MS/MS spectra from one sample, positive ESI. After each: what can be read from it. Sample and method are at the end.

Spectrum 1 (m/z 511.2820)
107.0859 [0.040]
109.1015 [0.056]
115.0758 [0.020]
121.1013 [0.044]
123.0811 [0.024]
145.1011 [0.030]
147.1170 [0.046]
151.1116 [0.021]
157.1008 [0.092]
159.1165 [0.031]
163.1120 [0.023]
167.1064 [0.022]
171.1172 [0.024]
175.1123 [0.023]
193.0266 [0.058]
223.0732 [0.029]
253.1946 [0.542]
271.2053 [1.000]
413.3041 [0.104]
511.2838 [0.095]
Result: Tentative composition C27H44O7P+. Retention time: 440 s.
Peak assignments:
511.2838 precursor
413.3041 C27H41O3+ (loss of H3PO4)
271.2053 C19H27O+
253.1946 C19H25+
193.0266 C6H10O5P+
157.1008 C12H13+
147.1170 C11H15+
121.1013 C9H13+
109.1015 C8H13+

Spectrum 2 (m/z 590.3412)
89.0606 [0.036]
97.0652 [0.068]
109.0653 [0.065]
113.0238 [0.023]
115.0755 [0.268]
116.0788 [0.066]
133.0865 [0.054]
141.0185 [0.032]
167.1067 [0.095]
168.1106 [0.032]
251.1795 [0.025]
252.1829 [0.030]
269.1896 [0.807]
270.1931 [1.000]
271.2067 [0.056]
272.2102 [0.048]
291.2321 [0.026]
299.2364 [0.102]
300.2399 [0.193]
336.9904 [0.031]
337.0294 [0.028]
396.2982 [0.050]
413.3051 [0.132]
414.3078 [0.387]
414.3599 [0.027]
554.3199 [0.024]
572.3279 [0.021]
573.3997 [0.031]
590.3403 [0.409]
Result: The ion is C33H49O9+. What was isolated is the M+1 isotope of that ion. Retention time: 397 s.

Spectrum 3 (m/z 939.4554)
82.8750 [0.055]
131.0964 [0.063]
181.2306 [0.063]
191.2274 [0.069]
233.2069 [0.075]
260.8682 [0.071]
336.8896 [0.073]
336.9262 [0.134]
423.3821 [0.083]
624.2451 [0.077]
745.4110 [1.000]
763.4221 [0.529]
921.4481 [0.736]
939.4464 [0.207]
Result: Tentative composition C45H72NaO19+. Likely class: Steroids and steroid derivatives. Retention time: 313 s.
Peak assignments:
939.4464 precursor
921.4481 C45H70NaO18+ (loss of H2O)
763.4221 C39H64NaO13+
745.4110 C39H62NaO12+

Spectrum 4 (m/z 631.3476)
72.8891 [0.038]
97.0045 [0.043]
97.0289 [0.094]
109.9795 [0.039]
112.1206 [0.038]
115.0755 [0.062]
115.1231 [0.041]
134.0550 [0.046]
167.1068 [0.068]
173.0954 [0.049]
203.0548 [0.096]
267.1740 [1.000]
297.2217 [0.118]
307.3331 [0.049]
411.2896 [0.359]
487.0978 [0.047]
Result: Tentative composition C35H51O10+. This ion alone may not settle the call. Retention time: 377 s.
Peak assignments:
411.2896 C27H39O3+
297.2217 C21H29O+
267.1740 C19H23O+
203.0548 C8H11O6+
173.0954 C12H13O+
167.1068 C10H15O2+
115.0755 C6H11O2+
97.0289 C5H5O2+

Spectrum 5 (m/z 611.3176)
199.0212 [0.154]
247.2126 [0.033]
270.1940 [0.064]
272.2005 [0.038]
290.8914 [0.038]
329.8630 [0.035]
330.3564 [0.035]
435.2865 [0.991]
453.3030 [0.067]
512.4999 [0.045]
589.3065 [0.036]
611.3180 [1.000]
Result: Tentative composition C33H48NaO9+. Retention time: 398 s.
Peak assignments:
611.3180 precursor
435.2865 C27H40NaO3+
199.0212 C6H8NaO6+

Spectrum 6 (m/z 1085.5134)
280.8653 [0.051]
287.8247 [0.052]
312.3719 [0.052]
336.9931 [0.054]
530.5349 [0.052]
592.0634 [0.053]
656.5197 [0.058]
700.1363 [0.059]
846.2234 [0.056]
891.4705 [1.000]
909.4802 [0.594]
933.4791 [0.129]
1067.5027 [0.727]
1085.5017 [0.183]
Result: Tentative composition C51H82NaO23+. Retention time: 315 s.
Peak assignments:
1067.5027 C51H80NaO22+ (loss of H2O)
933.4791 C47H74NaO17+
909.4802 C45H74NaO17+

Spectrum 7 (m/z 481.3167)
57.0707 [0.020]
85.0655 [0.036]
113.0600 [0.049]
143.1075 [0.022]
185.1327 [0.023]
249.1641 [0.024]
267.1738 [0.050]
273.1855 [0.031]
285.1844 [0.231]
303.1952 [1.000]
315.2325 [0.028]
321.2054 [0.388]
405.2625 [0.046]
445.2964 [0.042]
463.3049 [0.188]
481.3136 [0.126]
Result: Ion C27H45O7+, likely [M+H]+ of C27H44O7; structure open. Likely class: Steroids and steroid derivatives. Retention time: 394 s.
Peak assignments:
481.3136 precursor
463.3049 C27H43O6+ (loss of H2O)
445.2964 C27H41O5+ (loss of 2 H2O)
405.2625 C24H37O5+ (loss of C3H8O2)
321.2054 C19H29O4+
303.1952 C19H27O3+
113.0600 C6H9O2+

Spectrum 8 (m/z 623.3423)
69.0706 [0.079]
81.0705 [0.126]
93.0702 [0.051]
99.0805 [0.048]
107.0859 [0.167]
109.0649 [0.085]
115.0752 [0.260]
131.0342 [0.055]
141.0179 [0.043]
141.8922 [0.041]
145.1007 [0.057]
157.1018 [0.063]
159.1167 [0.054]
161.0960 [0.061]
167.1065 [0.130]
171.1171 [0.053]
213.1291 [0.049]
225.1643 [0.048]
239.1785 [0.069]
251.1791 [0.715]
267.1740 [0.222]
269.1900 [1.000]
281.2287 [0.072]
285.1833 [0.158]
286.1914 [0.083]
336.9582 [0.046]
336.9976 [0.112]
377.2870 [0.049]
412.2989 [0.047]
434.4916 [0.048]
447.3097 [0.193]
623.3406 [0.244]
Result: Ion C33H51O11+, likely [M+H]+ of C33H50O11; structure open. Retention time: 345 s.
Ranked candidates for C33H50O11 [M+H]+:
CC1CCC2(OC1)OC1CC3C4CC=C5CC(OC(=O)C(O)C(O)C(O)C(O)C(=O)O)C(O)CC5(C)C4CCC3(C)C1C2C, p=0.24
CC1CCC2(OC1)OC1CC3C4CC=C5CC(O)CC(OC(=O)C(O)C(O)C(O)C(O)C(=O)O)C5(C)C4CCC3(C)C1C2C, p=0.05
none of these, p=0.71
Peak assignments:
623.3406 precursor
447.3097 C27H43O5+
269.1900 C19H25O+
267.1740 C19H23O+
251.1791 C19H23+
239.1785 C18H23+
225.1643 C17H21+
171.1171 C13H15+
167.1065 C10H15O2+
161.0960 C11H13O+
159.1167 C12H15+
157.1018 C12H13+
145.1007 C11H13+
141.0179 C6H5O4+
131.0342 C5H7O4+
115.0752 C6H11O2+
109.0649 C7H9O+
107.0859 C8H11+
99.0805 C6H11O+
93.0702 C7H9+
81.0705 C6H9+
69.0706 C5H9+

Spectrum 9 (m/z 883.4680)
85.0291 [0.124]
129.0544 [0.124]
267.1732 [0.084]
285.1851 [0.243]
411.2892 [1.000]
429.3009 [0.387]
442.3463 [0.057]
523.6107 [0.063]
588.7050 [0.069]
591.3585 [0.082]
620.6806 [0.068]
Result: Ion C45H71O17+, likely [M+H]+ of C45H70O17; structure open. Likely class: Steroids and steroid derivatives. Retention time: 432 s.
Ranked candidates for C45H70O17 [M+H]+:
CC1CCC2(OC1)OC1CC3C4C(=O)C=C5CC(OC6OC(CO)C(OC7OC(C)C(O)C(O)C7O)C(O)C6OC6OC(C)C(O)C(O)C6O)CCC5(C)C4CCC3(C)C1C2C, p=0.13
none of these, p=0.87
Peak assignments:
591.3585 C26H55O14+
429.3009 C27H41O4+
411.2892 C27H39O3+
285.1851 C19H25O2+
267.1732 C19H23O+
129.0544 C6H9O3+
85.0291 C4H5O2+

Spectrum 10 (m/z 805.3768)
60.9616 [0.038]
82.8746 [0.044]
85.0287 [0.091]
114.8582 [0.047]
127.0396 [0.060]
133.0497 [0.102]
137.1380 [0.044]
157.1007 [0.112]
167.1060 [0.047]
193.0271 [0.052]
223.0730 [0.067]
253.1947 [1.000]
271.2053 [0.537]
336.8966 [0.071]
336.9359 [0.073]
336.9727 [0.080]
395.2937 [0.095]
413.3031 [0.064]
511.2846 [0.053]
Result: Tentative composition C38H62O16P+. Retention time: 328 s.
Peak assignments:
511.2846 C27H44O7P+
413.3031 C20H46O6P+
271.2053 C19H27O+
253.1947 C19H25+
223.0730 C8H16O5P+
193.0271 C6H10O5P+
167.1060 C10H15O2+
157.1007 C12H13+
133.0497 C5H9O4+
127.0396 C6H7O3+
85.0287 C4H5O2+

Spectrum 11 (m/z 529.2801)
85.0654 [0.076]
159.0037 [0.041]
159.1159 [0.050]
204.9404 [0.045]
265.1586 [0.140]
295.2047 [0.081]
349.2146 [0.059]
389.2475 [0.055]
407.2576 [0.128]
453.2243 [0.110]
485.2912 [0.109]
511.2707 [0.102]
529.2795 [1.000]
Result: Tentative composition C30H41O8+. Retention time: 418 s.
Peak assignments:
529.2795 precursor
511.2707 C30H39O7+ (loss of H2O)
485.2912 C29H41O6+ (loss of CO2)
407.2576 C27H35O3+
389.2475 C27H33O2+
295.2047 C21H27O+
265.1586 C19H21O+
85.0654 C5H9O+

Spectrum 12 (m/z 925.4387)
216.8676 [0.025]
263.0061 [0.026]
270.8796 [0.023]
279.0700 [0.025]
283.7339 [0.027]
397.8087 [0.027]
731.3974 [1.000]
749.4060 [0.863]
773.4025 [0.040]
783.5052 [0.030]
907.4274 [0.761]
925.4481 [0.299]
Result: Tentative composition C44H70NaO19+. Retention time: 314 s.
Peak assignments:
925.4481 precursor
907.4274 C44H68NaO18+ (loss of H2O)
749.4060 C38H62NaO13+

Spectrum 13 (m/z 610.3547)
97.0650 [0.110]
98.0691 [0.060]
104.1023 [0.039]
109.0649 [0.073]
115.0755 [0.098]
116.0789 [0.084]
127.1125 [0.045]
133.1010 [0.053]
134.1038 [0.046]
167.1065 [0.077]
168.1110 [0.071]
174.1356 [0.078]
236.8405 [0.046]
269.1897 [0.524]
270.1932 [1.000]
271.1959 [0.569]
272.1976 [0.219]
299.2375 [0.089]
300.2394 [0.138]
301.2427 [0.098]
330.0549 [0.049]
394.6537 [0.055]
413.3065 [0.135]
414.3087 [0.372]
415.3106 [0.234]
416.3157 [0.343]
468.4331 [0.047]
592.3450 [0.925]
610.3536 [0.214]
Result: Precursor loses H2O to 592.3450. By mass alone: 133.1010 C10H13+, 115.0755 C6H11O2+, 109.0649 C7H9O+, 97.0650 C6H9O+. Retention time: 398 s.

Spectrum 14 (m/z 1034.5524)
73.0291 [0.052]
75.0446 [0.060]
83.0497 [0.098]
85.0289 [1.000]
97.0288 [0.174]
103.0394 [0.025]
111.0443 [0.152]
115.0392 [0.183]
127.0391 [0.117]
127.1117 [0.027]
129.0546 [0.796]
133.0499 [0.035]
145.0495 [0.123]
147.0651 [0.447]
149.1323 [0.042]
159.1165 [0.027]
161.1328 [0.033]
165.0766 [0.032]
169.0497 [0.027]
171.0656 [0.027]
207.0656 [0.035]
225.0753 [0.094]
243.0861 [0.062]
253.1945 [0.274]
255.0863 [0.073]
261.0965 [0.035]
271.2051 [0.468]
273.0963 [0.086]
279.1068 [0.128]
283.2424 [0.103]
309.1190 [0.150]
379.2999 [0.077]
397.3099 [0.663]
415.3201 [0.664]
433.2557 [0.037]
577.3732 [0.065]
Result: Tentatively Balanitin 7, CC1CCC2(OC1)OC1CC3C4CC=C5CC(OC6OC(CO)C(OC7OC(CO)C(O)C(OC8OCC(O)C(O)C8O)C7O)C(O)C6OC6OC(C)C(O)C(O)C6O)CCC5(C)C4CCC3(C)C1C2C or a related isomer (C50H80O21, [M+NH4]+). Retention time: 446 s.
Peak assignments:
577.3732 C33H53O8+
415.3201 C27H43O3+
397.3099 C27H41O2+
379.2999 C27H39O+
309.1190 C12H21O9+
283.2424 C21H31+
279.1068 C11H19O8+
273.0963 C12H17O7+
271.2051 C19H27O+
255.0863 C12H15O6+
253.1945 C19H25+
243.0861 C11H15O6+
225.0753 C11H13O5+
149.1323 C11H17+
147.0651 C6H11O4+
145.0495 C6H9O4+
129.0546 C6H9O3+
127.0391 C6H7O3+
115.0392 C5H7O3+
111.0443 C6H7O2+
97.0288 C5H5O2+
85.0289 C4H5O2+
83.0497 C5H7O+
75.0446 C3H7O2+
73.0291 C3H5O2+

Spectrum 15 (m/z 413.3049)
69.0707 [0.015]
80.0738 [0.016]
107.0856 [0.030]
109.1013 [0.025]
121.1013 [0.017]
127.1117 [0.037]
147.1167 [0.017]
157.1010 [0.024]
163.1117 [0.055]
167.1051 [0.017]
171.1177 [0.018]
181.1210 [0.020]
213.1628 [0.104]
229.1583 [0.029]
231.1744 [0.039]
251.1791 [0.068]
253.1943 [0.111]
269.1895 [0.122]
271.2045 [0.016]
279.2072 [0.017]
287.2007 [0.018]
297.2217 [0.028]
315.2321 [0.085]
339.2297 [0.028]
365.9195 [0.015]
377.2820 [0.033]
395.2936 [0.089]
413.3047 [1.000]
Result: Tentative composition C27H41O3+. May be an in-source fragment. Retention time: 402 s.
Peak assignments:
413.3047 precursor
395.2936 C27H39O2+ (loss of H2O)
315.2321 C21H31O2+ (loss of C6H10O)
297.2217 C21H29O+
287.2007 C19H27O2+
269.1895 C19H25O+
253.1943 C19H25+
251.1791 C19H23+
231.1744 C16H23O+
229.1583 C16H21O+
171.1177 C13H15+
163.1117 C11H15O+
157.1010 C12H13+
147.1167 C11H15+
127.1117 C8H15O+
121.1013 C9H13+
109.1013 C8H13+
107.0856 C8H11+
69.0707 C5H9+

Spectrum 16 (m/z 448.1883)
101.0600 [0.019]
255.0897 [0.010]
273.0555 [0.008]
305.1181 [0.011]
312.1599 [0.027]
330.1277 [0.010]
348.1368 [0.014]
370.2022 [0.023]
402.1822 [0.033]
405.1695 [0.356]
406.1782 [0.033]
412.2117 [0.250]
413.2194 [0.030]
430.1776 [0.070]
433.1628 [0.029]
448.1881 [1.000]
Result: Precursor loses H2O to 430.1776, HCl to 412.2117. By mass alone: 101.0600 C5H9O2+. Tentative formulas, best first: C24H31ClNO5+ 0.41. Retention time: 442 s.

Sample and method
Organism: Campyloneurum phyllitidis
Acquired on: Orbitrap Fusion
Material: stem
Setting: botanical garden, adult live plants
Title: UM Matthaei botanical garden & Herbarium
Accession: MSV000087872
